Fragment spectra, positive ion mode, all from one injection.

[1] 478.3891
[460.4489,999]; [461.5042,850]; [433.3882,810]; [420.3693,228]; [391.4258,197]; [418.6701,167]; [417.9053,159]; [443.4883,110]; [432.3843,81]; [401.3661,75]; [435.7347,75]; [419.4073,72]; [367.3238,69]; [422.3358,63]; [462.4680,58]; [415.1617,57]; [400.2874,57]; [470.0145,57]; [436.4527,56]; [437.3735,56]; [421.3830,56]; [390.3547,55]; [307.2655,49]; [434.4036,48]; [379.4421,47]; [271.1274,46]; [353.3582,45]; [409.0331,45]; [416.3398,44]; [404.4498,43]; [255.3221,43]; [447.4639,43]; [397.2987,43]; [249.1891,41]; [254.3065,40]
Ion formula probably C29H52NO4+. RT 63.3 min.

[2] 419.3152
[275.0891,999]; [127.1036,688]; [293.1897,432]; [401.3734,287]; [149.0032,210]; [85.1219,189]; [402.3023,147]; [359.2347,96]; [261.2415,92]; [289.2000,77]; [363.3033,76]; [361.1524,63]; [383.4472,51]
Ion formula C26H43O4+; adduct and structure open. This scan alone may not settle the call. Some main peaks are unassigned, so the spectrum may be mixed. RT 62.8 min.

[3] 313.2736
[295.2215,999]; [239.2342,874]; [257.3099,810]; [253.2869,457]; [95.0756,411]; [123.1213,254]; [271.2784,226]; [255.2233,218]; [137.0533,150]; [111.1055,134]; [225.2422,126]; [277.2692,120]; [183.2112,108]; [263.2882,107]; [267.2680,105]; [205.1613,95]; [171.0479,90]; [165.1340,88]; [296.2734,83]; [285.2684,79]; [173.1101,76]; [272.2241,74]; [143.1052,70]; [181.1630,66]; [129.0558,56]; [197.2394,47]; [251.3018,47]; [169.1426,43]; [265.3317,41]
Ion formula probably C19H37O3+. RT 63.3 min.

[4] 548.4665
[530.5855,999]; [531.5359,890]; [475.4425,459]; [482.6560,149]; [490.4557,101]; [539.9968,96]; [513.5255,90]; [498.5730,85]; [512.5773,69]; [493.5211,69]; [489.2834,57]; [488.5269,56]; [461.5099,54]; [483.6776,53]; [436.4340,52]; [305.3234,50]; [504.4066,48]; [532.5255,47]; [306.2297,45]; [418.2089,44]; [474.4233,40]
Ion formula probably C34H62NO4+. This scan alone may not settle the call. RT 62.6 min.

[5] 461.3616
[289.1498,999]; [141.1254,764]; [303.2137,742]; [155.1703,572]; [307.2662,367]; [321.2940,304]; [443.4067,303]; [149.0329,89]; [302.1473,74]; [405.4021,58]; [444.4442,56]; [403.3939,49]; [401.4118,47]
Ion formula C29H49O4+; adduct and structure open. This scan alone may not settle the call. Some main peaks are unassigned, so the spectrum may be mixed. RT 63.0 min.

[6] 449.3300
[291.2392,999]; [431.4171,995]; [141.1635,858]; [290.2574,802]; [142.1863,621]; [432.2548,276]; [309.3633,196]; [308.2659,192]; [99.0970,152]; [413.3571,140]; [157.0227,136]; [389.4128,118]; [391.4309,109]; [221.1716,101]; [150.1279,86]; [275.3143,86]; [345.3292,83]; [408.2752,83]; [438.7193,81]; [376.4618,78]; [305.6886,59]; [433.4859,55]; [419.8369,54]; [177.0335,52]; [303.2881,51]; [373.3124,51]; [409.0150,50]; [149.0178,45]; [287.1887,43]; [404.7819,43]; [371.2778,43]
Small ions: 150.1279 C10H16N+, 141.1635 C10H21+. Formula: undetermined. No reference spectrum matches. RT 62.8 min.

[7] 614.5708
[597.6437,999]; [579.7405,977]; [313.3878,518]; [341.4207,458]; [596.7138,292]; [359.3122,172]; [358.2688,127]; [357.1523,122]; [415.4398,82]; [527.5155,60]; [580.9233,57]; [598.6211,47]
Ion formula probably C37H76NO5+. Some main peaks are unassigned, so the spectrum may be mixed. RT 63.2 min.

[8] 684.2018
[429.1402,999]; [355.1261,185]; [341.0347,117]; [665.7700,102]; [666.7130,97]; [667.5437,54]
Likely siloxane background ion. This scan alone may not settle the call. Estimated probability 0.93. RT 62.9 min.

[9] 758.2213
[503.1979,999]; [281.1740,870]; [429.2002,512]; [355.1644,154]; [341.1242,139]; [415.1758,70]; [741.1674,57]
Likely siloxane background ion. This scan alone may not settle the call. Estimated probability 0.93. RT 63.2 min.

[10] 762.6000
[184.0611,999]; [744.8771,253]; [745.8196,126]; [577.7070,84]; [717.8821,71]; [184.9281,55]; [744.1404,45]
Likely formula C42H85NO8P ([M]+, ion C42H85NO8P+). Estimated probability 0.75. RT 62.9 min.
Fragment ions: 184.0611: C8H10NO4+

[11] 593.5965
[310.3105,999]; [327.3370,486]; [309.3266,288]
[M+H]+ of C38H76N2O2; probably CCCCCCCCCCCCCCCCCC(=O)NCCNC(=O)CCCCCCCCCCCCCCCCC or a near isomer. Likely class: Fatty Acyls. Estimated probability 0.75. RT 62.6 min.
Fragment ions: 327.3370: C20H43N2O+; 310.3105: C20H40NO+; 309.3266: C20H41N2+
Chance of each structure for C38H76N2O2 [M+H]+: 0.75 CCCCCCCCCCCCCCCCCC(=O)NCCNC(=O)CCCCCCCCCCCCCCCCC; 0.25 other

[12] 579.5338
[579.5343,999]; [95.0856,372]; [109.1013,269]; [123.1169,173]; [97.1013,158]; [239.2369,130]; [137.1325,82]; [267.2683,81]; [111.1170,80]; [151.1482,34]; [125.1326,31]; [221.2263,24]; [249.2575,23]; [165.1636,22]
Ion formula probably C37H71O4+. RT 63.2 min.
Fragment ions: 579.5343: C37H71O4+ (precursor); 267.2683: C18H35O+; 249.2575: C18H33+; 239.2369: C16H31O+; 221.2263: C16H29+; 165.1636: C12H21+; 151.1482: C11H19+; 137.1325: C10H17+; 125.1326: C9H17+; 123.1169: C9H15+; 111.1170: C8H15+; 109.1013: C8H13+; 97.1013: C7H13+; 95.0856: C7H11+

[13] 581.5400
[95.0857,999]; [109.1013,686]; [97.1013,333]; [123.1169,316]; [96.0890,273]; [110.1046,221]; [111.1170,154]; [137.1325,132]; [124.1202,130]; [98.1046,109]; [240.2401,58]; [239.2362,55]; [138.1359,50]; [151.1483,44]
Small ions: 137.1325 C10H17+, 123.1169 C9H15+, 111.1170 C8H15+, 109.1013 C8H13+, 97.1013 C7H13+, 95.0857 C7H11+. Tentative formulas, best first: C39H69N2O+ (score 0.10, explains 66%). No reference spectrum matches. RT 63.3 min.

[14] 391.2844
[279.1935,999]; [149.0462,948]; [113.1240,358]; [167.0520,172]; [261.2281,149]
Likely siloxane background ion. Estimated probability 0.95. RT 63.4 min.

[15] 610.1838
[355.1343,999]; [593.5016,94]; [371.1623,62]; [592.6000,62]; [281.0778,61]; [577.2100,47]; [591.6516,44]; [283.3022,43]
Likely siloxane background ion. This scan alone may not settle the call. Estimated probability 0.93. RT 62.6 min.

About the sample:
Source: Mus musculus; MERS coronavirus
Acquired on: LTQ Orbitrap Velos
Preparation in this study: MPLEx chloroform/methanol extraction of lung homogenate; lipid (organic) phase analysed by LC-MS/MS on an LTQ Orbitrap Velos, positive mode, HSS T3 column.
Run details: material: lung; method: lipidomics LC-MS/MS positive mode, LTQ Orbitrap Velos, HSS T3; time: day 7; dose: 5x10^4 pfu; strain: C57BL/6J-hDPP4; treatment: icMERS-CoV MA1 infection, 5x10^4 pfu
Study: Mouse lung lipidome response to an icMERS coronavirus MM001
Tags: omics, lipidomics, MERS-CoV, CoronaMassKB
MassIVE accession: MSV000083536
